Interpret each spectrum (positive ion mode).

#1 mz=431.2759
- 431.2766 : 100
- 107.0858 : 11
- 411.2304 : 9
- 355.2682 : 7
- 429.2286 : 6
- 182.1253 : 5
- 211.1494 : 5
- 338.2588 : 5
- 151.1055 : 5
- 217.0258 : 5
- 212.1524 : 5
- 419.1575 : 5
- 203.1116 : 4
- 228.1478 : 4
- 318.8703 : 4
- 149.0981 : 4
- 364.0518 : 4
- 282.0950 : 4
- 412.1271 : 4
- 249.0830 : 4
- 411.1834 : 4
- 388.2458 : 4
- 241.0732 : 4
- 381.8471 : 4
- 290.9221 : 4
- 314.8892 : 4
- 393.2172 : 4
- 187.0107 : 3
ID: Small ions: 149.0981 C10H13O+, 107.0858 C8H11+. Retention 260 s.

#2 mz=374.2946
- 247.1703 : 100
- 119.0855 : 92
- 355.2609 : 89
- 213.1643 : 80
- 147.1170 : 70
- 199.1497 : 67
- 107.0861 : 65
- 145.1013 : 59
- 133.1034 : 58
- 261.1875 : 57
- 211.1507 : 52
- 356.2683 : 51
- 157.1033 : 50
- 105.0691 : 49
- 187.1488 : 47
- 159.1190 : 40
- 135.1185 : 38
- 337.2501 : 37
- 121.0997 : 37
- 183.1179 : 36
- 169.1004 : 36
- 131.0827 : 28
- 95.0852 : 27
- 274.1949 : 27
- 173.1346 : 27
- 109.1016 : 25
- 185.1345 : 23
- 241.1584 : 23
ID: Small ions: 173.1346 C13H17+, 135.1185 C10H15+, 109.1016 C8H13+, 107.0861 C8H11+. Retention 262 s.

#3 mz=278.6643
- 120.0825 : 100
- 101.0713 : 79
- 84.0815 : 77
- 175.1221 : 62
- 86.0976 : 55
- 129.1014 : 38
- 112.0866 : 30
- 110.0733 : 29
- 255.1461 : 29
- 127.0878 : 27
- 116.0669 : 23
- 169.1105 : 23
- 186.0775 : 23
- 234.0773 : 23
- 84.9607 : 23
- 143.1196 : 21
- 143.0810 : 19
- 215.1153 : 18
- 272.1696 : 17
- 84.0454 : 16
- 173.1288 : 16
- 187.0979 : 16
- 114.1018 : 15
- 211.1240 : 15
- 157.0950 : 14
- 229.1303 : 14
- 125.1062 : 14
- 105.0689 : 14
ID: No confident match or formula. Retention 65 s.

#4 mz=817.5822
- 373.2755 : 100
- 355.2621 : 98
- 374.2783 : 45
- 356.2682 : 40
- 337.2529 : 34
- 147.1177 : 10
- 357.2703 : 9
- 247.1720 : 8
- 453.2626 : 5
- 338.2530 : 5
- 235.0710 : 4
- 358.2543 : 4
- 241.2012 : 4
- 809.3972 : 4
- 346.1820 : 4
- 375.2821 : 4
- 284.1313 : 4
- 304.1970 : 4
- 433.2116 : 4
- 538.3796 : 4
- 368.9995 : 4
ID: Tentative composition C48H81O10+. This scan alone may not settle the call. Retention 261 s.

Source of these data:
Source given for the study: multiple bacteria species
Instrument: maXis
Material: bacterial culture
Strain: Clostridium sp. MSTE9
Method: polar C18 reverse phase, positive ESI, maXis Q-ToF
Extract: methanol
Time: 72 h anaerobic incubation
Medium: fecal culture medium with bile salts
Study: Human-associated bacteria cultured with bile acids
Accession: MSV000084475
